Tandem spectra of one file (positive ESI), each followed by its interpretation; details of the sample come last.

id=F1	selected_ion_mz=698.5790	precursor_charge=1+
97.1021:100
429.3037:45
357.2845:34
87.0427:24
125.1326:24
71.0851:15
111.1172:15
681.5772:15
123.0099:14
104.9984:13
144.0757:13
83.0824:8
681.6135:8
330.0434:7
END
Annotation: Low-mass fragments fit 144.0757 C5H10N3O2+, 125.1326 C9H17+, 111.1172 C8H15+, 97.1021 C7H13+, 71.0851 C5H11+. tR 8.9 min.

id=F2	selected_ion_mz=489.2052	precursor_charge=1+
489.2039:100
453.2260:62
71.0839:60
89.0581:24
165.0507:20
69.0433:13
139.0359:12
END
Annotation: Ion formula probably C28H29N2O6+. This scan alone may not settle the call. tR 9.4 min.

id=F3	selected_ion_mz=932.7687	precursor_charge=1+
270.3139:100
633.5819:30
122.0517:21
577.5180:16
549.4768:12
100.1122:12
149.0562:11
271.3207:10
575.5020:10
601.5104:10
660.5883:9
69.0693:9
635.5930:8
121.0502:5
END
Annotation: Low-mass fragments fit 100.1122 C6H14N+, 69.0693 C5H9+. tR 9.9 min.

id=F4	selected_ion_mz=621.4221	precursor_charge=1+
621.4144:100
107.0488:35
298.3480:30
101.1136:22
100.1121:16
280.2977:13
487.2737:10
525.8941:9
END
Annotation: Ion formula probably C30H62NaO11+. This ion alone may not settle the call. tR 10.6 min.

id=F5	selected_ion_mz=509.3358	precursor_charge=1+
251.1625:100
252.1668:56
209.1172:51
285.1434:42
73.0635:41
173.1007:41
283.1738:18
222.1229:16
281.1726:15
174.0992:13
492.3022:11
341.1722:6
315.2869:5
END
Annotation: Ion formula probably C28H46NO7+. The selected precursor is its M+1 isotope peak. tR 10.9 min.

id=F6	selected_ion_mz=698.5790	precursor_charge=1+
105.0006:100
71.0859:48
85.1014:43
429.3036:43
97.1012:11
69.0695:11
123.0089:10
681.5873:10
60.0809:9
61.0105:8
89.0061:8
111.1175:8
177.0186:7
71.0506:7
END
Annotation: Low-mass fragments fit 111.1175 C8H15+, 97.1012 C7H13+, 85.1014 C6H13+, 71.0859 C5H11+, 69.0695 C5H9+, 60.0809 C3H10N+. tR 11.0 min.

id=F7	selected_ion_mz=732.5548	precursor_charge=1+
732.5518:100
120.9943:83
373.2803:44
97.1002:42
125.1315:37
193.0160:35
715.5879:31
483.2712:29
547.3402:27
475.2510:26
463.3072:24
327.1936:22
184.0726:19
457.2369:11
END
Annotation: Low-mass fragments fit 125.1315 C9H17+, 97.1002 C7H13+. tR 11.1 min.

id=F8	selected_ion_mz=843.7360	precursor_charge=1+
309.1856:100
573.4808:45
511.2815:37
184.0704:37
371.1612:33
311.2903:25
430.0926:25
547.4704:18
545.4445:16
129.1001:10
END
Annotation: Tentatively the lipid SM 44:1;O2 (C49H99N2O6P, [M+H]+). tR 11.2 min.

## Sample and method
MS platform: 6560 Q-TOF LC/MS
Study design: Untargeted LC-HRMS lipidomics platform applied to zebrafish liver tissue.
Run type: pooled QC
Data set: Lipidomics of zebrafish liver tissues
